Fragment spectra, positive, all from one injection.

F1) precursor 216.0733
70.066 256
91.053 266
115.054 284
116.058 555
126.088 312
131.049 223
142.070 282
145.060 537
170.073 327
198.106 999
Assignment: Small ions: 145.060 C5H9N2O3+, 70.066 C4H8N+. Commonly read as 70.066 (proline immonium), though other structures fit. No confident formula. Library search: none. Retention time: 17.5 min.

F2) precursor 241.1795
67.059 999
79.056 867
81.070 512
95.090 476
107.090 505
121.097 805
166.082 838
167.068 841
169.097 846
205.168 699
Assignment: Small ions: 81.070 C6H9+. No confident formula. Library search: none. Retention time: 17.5 min.

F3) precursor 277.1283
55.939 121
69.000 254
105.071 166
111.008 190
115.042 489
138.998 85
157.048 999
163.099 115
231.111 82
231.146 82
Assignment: [M+H]+ of C12H20O7; best candidate, uncertain: Triethyl citrate, CCOC(=O)CC(O)(CC(=O)OCC)C(=O)OCC. Much of the strong signal is not assigned to this ion. Retention time: 17.5 min.

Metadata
Source given for the study: vinegar
MS platform: Agilent 5977B,  TripleTOF5600
Run details: material: commercial vinegar
Data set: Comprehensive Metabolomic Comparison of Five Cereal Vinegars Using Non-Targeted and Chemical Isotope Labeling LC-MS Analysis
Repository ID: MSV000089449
